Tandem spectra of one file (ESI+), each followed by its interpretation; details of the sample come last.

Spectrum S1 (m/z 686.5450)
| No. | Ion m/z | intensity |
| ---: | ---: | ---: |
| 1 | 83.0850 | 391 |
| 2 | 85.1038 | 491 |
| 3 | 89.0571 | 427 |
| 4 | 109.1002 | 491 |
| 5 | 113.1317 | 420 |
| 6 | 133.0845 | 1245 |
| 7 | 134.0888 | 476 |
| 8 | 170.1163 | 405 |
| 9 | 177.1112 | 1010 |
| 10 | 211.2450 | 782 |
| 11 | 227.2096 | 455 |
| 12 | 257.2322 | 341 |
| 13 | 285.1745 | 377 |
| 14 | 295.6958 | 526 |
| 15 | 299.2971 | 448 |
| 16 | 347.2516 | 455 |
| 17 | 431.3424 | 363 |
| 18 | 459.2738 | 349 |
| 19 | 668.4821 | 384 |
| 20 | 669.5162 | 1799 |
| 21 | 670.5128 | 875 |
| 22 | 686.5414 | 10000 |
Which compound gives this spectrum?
Best ion formula, uncertain: C35H76NO11+. This scan alone may not settle the call. Eluted at 447 s.

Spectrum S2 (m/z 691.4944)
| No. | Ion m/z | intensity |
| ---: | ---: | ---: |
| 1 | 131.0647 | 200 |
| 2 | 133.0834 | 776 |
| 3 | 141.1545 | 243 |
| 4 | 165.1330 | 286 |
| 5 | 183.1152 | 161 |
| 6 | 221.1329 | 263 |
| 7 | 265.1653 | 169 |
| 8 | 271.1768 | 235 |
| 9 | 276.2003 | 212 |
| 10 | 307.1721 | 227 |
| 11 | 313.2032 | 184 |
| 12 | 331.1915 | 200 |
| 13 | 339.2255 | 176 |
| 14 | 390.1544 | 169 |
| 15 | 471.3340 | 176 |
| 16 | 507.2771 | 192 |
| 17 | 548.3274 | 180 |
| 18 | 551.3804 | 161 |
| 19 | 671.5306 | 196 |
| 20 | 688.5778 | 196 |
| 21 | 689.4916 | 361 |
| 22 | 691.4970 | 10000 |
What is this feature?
Best ion formula, uncertain: C35H72NaO11+. Another ion of the same compound would help confirm this. Eluted at 447 s.

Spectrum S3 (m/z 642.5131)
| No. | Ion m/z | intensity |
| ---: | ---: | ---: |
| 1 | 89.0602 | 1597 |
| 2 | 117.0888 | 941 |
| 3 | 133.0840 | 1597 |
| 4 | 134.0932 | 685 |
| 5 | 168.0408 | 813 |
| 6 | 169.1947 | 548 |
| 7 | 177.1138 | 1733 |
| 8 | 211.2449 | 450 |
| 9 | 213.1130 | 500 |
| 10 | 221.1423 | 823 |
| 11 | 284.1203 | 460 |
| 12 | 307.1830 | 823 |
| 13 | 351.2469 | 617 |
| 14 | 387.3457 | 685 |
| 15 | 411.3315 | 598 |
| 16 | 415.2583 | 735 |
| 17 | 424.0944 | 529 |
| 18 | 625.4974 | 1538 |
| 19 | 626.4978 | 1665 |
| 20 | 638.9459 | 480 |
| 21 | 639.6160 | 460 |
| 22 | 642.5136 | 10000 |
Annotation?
Best ion formula, uncertain: C33H72NO10+. This scan alone may not settle the call. Eluted at 449 s.

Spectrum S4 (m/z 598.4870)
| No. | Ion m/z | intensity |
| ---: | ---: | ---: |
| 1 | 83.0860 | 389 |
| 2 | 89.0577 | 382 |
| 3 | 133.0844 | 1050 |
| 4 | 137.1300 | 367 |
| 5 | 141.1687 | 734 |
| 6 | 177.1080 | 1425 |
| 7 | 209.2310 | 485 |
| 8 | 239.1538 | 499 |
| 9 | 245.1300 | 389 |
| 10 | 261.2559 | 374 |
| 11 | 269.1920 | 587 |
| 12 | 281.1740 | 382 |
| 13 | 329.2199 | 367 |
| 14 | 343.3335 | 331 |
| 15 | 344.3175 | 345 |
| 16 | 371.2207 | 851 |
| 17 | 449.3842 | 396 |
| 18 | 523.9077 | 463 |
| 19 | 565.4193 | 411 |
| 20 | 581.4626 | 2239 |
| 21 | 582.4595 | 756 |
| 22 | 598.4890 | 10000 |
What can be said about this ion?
Best ion formula, uncertain: C31H68NO9+. Eluted at 450 s.

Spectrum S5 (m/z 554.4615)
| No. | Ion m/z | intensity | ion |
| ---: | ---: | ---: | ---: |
| 1 | 89.0606 | 934 |  |
| 2 | 111.1157 | 267 |  |
| 3 | 123.1210 | 297 |  |
| 4 | 133.0857 | 1731 |  |
| 5 | 134.0858 | 287 |  |
| 6 | 135.1032 | 361 |  |
| 7 | 175.0911 | 351 |  |
| 8 | 177.1150 | 1147 |  |
| 9 | 178.1214 | 242 |  |
| 10 | 209.1201 | 415 |  |
| 11 | 221.1386 | 381 |  |
| 12 | 240.2343 | 272 |  |
| 13 | 299.2965 | 396 |  |
| 14 | 327.1988 | 920 | C14H31O8+ |
| 15 | 343.3165 | 712 |  |
| 16 | 483.3588 | 247 |  |
| 17 | 520.3995 | 302 |  |
| 18 | 537.4351 | 6821 | C29H61O8+ |
| 19 | 538.1479 | 262 |  |
| 20 | 538.4398 | 3779 |  |
| 21 | 539.4555 | 410 |  |
| 22 | 554.4633 | 10000 | precursor |
Best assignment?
Tentatively CCCCCCCCCCCCCCCOCCOCCOCCOCCOCCOCCOCCO or a related isomer (C29H60O8, [M+NH4]+). Estimated probability 0.63. Eluted at 451 s.
Possible structures for C29H60O8 [M+NH4]+ (probability): CCCCCCCCCCCCCCCOCCOCCOCCOCCOCCOCCOCCO, p=0.63; other, p=0.37

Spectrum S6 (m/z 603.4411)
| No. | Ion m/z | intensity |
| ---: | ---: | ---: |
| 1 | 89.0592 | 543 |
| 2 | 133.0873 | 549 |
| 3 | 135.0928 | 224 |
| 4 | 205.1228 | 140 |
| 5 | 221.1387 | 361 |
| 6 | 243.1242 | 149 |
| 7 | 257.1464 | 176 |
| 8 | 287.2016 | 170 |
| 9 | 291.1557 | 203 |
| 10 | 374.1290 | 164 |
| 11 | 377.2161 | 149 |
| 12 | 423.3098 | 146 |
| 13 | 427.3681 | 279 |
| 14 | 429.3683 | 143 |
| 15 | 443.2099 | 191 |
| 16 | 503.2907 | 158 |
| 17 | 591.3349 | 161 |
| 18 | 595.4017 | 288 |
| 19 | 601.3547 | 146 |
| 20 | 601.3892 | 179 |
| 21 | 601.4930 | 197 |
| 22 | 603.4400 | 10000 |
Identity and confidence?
Best ion formula, uncertain: C31H64NaO9+. Another ion of the same compound would help confirm this. Eluted at 451 s.

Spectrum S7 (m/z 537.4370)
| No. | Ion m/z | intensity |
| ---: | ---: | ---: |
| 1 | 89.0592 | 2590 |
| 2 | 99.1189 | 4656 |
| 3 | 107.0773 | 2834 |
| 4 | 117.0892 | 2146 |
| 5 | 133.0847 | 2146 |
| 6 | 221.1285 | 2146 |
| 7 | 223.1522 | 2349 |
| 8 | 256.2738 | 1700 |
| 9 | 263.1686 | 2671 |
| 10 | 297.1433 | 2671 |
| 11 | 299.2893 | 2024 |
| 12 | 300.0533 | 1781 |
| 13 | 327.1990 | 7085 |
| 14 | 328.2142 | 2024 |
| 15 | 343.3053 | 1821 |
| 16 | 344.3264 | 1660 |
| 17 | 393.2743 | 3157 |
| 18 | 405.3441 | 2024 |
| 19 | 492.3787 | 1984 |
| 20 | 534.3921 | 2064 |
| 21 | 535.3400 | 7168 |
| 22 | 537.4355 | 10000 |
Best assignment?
Best ion formula, uncertain: C29H61O8+. This scan alone may not settle the call. Eluted at 451 s.

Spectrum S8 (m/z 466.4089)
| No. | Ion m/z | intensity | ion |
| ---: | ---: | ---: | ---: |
| 1 | 89.0603 | 555 |  |
| 2 | 111.0771 | 392 |  |
| 3 | 111.1129 | 641 |  |
| 4 | 125.1275 | 325 |  |
| 5 | 127.1500 | 517 |  |
| 6 | 133.0829 | 2927 |  |
| 7 | 153.1667 | 507 |  |
| 8 | 163.1487 | 392 |  |
| 9 | 168.0366 | 488 |  |
| 10 | 177.1152 | 919 |  |
| 11 | 195.1239 | 593 | C8H19O5+ |
| 12 | 212.2285 | 411 |  |
| 13 | 213.1071 | 421 |  |
| 14 | 220.9432 | 593 |  |
| 15 | 239.1481 | 2861 | C10H23O6+ |
| 16 | 299.3000 | 440 |  |
| 17 | 333.2871 | 383 |  |
| 18 | 439.8185 | 325 |  |
| 19 | 449.3807 | 10000 | C25H53O6+ |
| 20 | 450.3844 | 3071 |  |
| 21 | 451.3961 | 354 |  |
| 22 | 452.3888 | 526 |  |
Identity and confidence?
Best ion formula, uncertain: C25H56NO6+. Another ion of the same compound would help confirm this. Estimated probability 0.85. Eluted at 453 s.

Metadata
Sample origin: Homo sapiens
Instrument: maXis
Preparation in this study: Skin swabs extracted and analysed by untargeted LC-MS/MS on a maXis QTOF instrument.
Clinical group: psoriasis
Material: skin swab
Study: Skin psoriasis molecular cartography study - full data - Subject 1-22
